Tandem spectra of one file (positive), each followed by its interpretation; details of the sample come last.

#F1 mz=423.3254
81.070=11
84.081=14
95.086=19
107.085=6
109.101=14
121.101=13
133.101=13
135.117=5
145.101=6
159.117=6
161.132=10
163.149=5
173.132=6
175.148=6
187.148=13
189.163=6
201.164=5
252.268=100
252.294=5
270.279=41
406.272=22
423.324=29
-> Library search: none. Formula: undetermined. Small ions: 173.132 C13H17+, 161.132 C12H17+, 159.117 C12H15+, 145.101 C11H13+, 135.117 C10H15+, 133.101 C10H13+, 121.101 C9H13+, 109.101 C8H13+, 107.085 C8H11+, 95.086 C7H11+, 84.081 C5H10N+, 81.070 C6H9+. tR 6.1 min.

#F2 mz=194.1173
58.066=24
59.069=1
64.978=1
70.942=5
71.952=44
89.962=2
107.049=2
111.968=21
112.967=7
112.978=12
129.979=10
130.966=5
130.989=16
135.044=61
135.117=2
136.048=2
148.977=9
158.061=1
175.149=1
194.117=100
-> C11H16NO2+; most likely C11H16NO2 as [M]+. No structure assigned. tR 5.8 min.

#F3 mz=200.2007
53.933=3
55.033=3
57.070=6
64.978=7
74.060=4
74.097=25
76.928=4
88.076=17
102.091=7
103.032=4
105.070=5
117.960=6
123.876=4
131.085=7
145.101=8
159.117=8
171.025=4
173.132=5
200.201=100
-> C12H26NO+; most likely C12H25NO as [M+H]+. No structure assigned. tR 6.0 min.

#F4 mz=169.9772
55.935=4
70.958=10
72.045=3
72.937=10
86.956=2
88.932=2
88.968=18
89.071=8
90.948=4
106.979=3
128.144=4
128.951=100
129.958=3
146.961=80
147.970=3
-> Reads as inorganic or metal-containing ion. tR 6.0 min.

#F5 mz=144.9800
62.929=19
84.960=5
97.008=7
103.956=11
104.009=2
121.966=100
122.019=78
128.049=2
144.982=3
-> Reads as inorganic or metal-containing ion. tR 5.9 min.

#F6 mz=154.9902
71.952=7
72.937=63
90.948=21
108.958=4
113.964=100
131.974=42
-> Reads as inorganic or metal-containing ion. tR 6.1 min.

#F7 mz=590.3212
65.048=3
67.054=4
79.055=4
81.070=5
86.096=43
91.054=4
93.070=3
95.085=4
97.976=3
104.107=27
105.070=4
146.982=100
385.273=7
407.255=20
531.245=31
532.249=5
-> A weak lead: LPC 22:6, C30H50NO7P, [M+Na]+. tR 6.0 min.
Annotated peaks: 385.273 C25H37O3+; 146.982 C2H5NaO4P+; 105.070 C8H9+; 104.107 C5H14NO+; 95.085 C7H11+; 86.096 C5H12N+; 81.070 C6H9+; 79.055 C6H7+

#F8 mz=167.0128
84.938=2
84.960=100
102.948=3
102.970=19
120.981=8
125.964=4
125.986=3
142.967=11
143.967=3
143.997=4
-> Reads as inorganic or metal-containing ion. tR 5.9 min.

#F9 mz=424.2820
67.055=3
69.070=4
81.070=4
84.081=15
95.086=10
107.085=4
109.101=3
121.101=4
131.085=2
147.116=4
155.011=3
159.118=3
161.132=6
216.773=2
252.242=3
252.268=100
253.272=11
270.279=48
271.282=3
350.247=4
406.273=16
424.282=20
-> A weak lead: LPE O-15:1, C20H42NO6P, [M+H]+. tR 6.1 min.
Annotated peaks: 424.282 C20H43NO6P+ precursor; 406.273 C20H41NO5P+ (H2O lost); 270.279 C17H36NO+; 252.268 C17H34N+; 161.132 C12H17+; 121.101 C9H13+; 107.085 C8H11+; 95.086 C7H11+; 84.081 C5H10N+; 81.070 C6H9+

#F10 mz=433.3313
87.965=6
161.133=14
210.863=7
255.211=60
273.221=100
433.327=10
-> C27H45O4+; most likely C27H44O4 as [M+H]+. No structure assigned. tR 6.4 min.
Annotated peaks: 433.327 C27H45O4+ precursor; 273.221 C19H29O+; 255.211 C19H27+; 161.133 C12H17+
Structure candidates for C27H44O4 [M+H]+, most likely first: Barbourgenin, CC1C2C(CC3C4CCC5CC(O)CCC5(C)C4CCC32C)OC12CCC(CO)CO2, p=12%; CC1COC2(OC3CC4C5CCC6CC(O)CCC6(C)C5CCC4(C)C3C2C)C(O)C1, p=4%; CC1COC(C2(O)OC3CC4C5CCC6CC(O)CCC6(C)C5CCC4(C)C3C2C)C1, p=3%; something else, p=81%

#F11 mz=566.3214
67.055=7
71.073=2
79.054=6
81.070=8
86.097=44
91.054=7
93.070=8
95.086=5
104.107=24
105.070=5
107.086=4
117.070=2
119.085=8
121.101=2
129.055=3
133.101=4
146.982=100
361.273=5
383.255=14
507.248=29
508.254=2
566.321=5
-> C28H50NNaO7P+; most likely C28H50NO7P as [M+Na]+. No structure assigned. Likely class: Glycerophospholipids. tR 6.0 min.
Annotated peaks: 566.321 C28H50NNaO7P+ precursor; 507.248 C25H41NaO7P+ (C3H9N lost); 361.273 C23H37O3+; 146.982 C2H5NaO4P+; 133.101 C10H13+; 119.085 C9H11+; 107.086 C8H11+; 105.070 C8H9+; 104.107 C5H14NO+; 95.086 C7H11+; 93.070 C7H9+; 91.054 C7H7+; 86.097 C5H12N+; 81.070 C6H9+; 79.054 C6H7+; 67.055 C5H7+

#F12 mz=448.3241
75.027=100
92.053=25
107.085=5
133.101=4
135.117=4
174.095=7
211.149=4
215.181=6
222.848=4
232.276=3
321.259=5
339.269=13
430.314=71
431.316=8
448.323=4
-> Best ion formula, uncertain: C27H46NO2S+. tR 6.0 min.
Annotated peaks: 448.323 C27H46NO2S+ precursor; 430.314 C27H44NOS+ (H2O lost); 339.269 C24H35O+; 211.149 C16H19+; 174.095 C8H16NOS+; 135.117 C10H15+; 133.101 C10H13+; 107.085 C8H11+; 92.053 C3H10NS+; 75.027 C3H7S+
Structure candidates for C27H47NO3S [M+H-H2O]+, most likely first: CSCCNC(=O)CCC(C)C1CCC2C3C(O)CC4CC(O)CCC4(C)C3CCC12C, p=41%; CSCCNC(=O)CCC(C)C1CCC2C3CCC4CC(O)CCC4(C)C3CC(O)C12C, p=5%; something else, p=54%

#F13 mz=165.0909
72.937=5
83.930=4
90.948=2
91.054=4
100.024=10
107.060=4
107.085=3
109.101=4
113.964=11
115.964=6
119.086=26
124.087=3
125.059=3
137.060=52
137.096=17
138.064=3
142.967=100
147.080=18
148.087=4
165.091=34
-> C10H13O2+; most likely C10H12O2 as [M+H]+. No structure assigned. tR 6.1 min.

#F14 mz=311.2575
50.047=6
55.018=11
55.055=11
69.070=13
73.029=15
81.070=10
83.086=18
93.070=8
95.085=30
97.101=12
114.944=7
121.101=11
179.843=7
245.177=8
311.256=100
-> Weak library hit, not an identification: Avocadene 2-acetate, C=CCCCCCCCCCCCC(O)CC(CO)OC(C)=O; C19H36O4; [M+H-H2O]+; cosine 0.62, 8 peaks. Tentative formulas, best first: C19H35O3+ (score 0.83, explains 70%). If C19H35O3+: fragments: 121.101 C9H13+, 97.101 C7H13+, 95.085 C7H11+, 93.070 C7H9+, 83.086 C6H11+, 81.070 C6H9+, 73.029 C3H5O2+, 69.070 C5H9+, 55.055 C4H7+, 55.018 C3H3O+. tR 6.4 min.

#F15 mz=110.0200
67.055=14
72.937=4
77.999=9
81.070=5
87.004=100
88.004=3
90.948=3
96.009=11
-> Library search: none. Formula: undetermined. tR 6.4 min.

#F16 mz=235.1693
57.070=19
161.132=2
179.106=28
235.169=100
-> Likely 3,5-Ditert-butyl-4-hydroxybenzaldehyde, CC(C)(C)c1cc(C=O)cc(C(C)(C)C)c1O (C15H22O2, [M+H]+). tR 6.3 min.
Annotated peaks: 235.169 C15H23O2+ precursor; 179.106 C11H15O2+ (*c1cc(C=O)cc(C(C)(C)C)c1O); 161.132 C12H17+ (C3H6O2 lost); 57.070 C4H9+ (*C(C)(C)C)
Structure candidates for C15H22O2 [M+H]+, most likely first: 3,5-Ditert-butyl-4-hydroxybenzaldehyde, CC(C)(C)c1cc(C=O)cc(C(C)(C)C)c1O, p=88%; 3,5-Di-tert-butylsalicylaldehyde, CC(C)(C)c1cc(C=O)c(O)c(C(C)(C)C)c1, p=6%; something else, p=6%

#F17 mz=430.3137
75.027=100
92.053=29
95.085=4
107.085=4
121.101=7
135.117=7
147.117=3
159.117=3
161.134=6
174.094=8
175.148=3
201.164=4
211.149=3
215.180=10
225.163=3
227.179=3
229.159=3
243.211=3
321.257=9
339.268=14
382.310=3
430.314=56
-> C27H44NOS+; most likely C27H47NO3S as [M+H-2H2O]+. No structure assigned. tR 5.9 min.
Annotated peaks: 430.314 C27H44NOS+ precursor; 339.268 C24H35O+ (C3H9NS lost); 321.257 C24H33+; 215.180 C16H23+; 174.094 C8H16NOS+; 135.117 C10H15+; 121.101 C9H13+; 92.053 C3H10NS+; 75.027 C3H7S+
Structure candidates for C27H47NO3S [M+H-2H2O]+, most likely first: CSCCNC(=O)CCC(C)C1CCC2C3C(O)CC4CC(O)CCC4(C)C3CCC12C, p=24%; CSCCNC(=O)CCC(C)C1CCC2C3CC(O)C4CC(O)CCC4(C)C3CCC12C (in silico), p=11%; CSCCNC(=O)CCC(C)C1CCC2C3CCC4CC(O)CCC4(C)C3CC(O)C12C, p=4%; something else, p=61%

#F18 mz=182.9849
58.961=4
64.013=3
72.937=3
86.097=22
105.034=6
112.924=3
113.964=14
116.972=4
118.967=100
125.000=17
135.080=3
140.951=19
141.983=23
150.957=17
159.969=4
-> Reads as inorganic or metal-containing ion. tR 6.1 min.

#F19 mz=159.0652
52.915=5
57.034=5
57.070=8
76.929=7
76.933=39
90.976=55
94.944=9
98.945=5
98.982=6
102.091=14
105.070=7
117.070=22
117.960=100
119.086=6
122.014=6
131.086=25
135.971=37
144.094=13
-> Reads as inorganic or metal-containing ion. This scan alone may not settle the call. tR 5.9 min.

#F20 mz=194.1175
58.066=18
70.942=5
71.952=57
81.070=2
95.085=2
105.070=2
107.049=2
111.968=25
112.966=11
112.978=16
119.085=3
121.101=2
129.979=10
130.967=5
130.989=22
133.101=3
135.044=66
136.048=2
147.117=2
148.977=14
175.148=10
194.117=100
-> C11H16NO2+; most likely C11H16NO2 as [M]+. No structure assigned. tR 6.4 min.

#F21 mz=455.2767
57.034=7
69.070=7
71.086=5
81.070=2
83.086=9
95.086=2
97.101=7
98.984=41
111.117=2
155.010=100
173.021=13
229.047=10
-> A weak lead: LPG O-15:1, C21H43O8P, [M+H]+. tR 6.3 min.
Annotated peaks: 229.047 C6H14O7P+; 173.021 C3H10O6P+; 155.010 C3H8O5P+; 98.984 H4O4P+; 97.101 C7H13+; 83.086 C6H11+; 71.086 C5H11+; 69.070 C5H9+; 57.034 C3H5O+

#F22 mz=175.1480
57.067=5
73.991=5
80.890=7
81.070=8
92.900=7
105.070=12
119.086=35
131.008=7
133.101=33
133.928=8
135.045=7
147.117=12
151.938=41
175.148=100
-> Ion formula C13H19+; adduct and structure open. tR 6.2 min.
Annotated peaks: 175.148 C13H19+ precursor; 147.117 C11H15+ (C2H4 lost); 133.101 C10H13+ (C3H6 lost); 119.086 C9H11+ (C4H8 lost); 105.070 C8H9+ (C5H10 lost); 81.070 C6H9+ (C7H10 lost)

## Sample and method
Sample origin: Rattus norvegicus
Acquired on: Q Exactive
Preparation in this study: Cecum content extracted in 50% methanol, diluted 10x, 5 uL injected; C18 reverse-phase UHPLC on Thermo Q Exactive, positive mode LC-MS/MS.
This injection: setting: site MI; extract: 50% MeOH; method: C18 reverse phase, positive mode, Q Exactive; material: cecum
Title: CMI - SEED - Cecum Metabolomics
MassIVE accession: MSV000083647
